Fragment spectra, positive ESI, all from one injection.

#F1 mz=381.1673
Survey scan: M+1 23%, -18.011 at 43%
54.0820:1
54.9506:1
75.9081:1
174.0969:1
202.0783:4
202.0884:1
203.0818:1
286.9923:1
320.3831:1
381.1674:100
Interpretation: Tentative composition C21H26NaO5+. Another ion of the same compound would help confirm this. Retention time: 12.9 min. Energy setting: 23.

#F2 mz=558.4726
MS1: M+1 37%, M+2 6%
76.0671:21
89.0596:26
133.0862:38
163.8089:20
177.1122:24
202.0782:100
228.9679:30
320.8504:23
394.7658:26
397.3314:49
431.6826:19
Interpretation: Tentative composition C32H64NO6+. Retention time: 12.9 min. Energy setting: 23.

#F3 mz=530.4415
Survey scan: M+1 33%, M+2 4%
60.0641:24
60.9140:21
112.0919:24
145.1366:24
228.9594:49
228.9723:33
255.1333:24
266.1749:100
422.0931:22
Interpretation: Tentative composition C30H60NO6+. This scan alone may not settle the call. Much of the strong signal is not assigned to this ion. Retention time: 12.8 min. Energy setting: 23.

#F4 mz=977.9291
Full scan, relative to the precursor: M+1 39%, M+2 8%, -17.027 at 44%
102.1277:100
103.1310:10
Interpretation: Tentative composition C62H122NO6+. The selected precursor is its M+1 isotope peak. Estimated probability 0.76. Retention time: 12.8 min. Energy setting: 23.

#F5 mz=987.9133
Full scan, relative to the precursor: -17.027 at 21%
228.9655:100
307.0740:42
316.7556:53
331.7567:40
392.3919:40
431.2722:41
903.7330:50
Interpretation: Tentative composition C63H120NO6+. The selected precursor is its M+1 isotope peak. Retention time: 12.9 min. Energy setting: 23.

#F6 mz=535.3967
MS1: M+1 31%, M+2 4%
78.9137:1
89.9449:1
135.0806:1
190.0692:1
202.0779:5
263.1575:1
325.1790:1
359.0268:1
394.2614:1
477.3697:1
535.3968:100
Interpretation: Tentative composition C30H56NaO6+. Another ion of the same compound would help confirm this. Retention time: 12.9 min. Energy setting: 23.

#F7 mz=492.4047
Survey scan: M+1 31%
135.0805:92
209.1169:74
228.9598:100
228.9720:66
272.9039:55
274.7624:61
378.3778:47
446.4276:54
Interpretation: Tentative composition C30H54NO4+. This scan alone may not settle the call. Much of the strong signal is not assigned to this ion. Retention time: 12.8 min. Energy setting: 23.

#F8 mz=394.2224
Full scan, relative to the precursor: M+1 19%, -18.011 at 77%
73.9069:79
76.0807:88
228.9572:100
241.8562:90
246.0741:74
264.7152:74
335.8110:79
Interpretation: Tentative composition C21H32NO6+. This scan alone may not settle the call. Retention time: 12.9 min. Energy setting: 23.

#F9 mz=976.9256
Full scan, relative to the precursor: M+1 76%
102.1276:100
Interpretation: Tentative composition C62H122NO6+. Estimated probability 0.65. Retention time: 12.9 min. Energy setting: 23.

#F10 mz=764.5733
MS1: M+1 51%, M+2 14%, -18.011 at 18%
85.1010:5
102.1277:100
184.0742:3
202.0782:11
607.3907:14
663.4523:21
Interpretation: No confident match or formula. Retention time: 12.9 min. Energy setting: 23.

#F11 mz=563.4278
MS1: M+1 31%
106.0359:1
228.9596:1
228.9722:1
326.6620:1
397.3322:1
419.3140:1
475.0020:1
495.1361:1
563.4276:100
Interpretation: Tentative composition C32H60NaO6+. Retention time: 12.9 min. Energy setting: 23.

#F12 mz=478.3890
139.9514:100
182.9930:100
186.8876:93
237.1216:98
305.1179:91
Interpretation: Tentative composition C29H52NO4+. Much of the strong signal is not assigned to this ion. The spectrum may be mixed. Retention time: 12.8 min. Energy setting: 23.

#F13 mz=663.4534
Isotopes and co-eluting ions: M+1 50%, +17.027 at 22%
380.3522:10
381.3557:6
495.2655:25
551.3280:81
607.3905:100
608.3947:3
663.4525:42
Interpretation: [M+H]+ of C42H63O4P, probably Tris(2,4-di-tert-butylphenyl)phosphate, CC(C)(C)c1ccc(OP(=O)(Oc2ccc(C(C)(C)C)cc2C(C)(C)C)Oc2ccc(C(C)(C)C)cc2C(C)(C)C)c(C(C)(C)C)c1. Estimated probability 0.78. Retention time: 12.9 min. Energy setting: 23.
Assigned peaks: m/z 663.4525 C42H64O4P+ (precursor); m/z 607.3905 C38H56O4P+ loss of C4H8; m/z 551.3280 C34H48O4P+ loss of C8H16; m/z 495.2655 C30H40O4P+ loss of C12H24
Chance of each structure for C42H63O4P [M+H]+: Tris(2,4-di-tert-butylphenyl)phosphate, CC(C)(C)c1ccc(OP(=O)(Oc2ccc(C(C)(C)C)cc2C(C)(C)C)Oc2ccc(C(C)(C)C)cc2C(C)(C)C)c(C(C)(C)C)c1, p=0.78; something else, p=0.22

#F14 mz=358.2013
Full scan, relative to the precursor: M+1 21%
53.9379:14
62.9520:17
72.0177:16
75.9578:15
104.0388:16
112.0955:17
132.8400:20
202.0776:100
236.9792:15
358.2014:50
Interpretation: Composition C21H28NO4+; not identified further. This scan alone may not settle the call. Retention time: 12.9 min. Energy setting: 23.

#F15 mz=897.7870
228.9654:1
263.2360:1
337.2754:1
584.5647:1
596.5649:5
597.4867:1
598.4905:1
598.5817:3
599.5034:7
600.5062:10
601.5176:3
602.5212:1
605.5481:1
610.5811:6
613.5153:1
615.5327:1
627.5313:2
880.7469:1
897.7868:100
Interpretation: Composition C56H106NaO6+; not identified further. Another ion of the same compound would help confirm this. Retention time: 12.9 min. Energy setting: 23.

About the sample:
Sample origin: Homo sapiens
Acquired on: Thermo Orbitrap Exploris 240
Strain: HFF-hTERT fibroblasts
Time: 48 hours post infection
Material: cultured fibroblast cells
Treatment: mock infection
Run details: chromatography: Reversed phase; Phenomenex Kinetex C18 (100 x 2.1mm,2.6um); sample source: Primary human fibroblast cells (HFF)
Dataset: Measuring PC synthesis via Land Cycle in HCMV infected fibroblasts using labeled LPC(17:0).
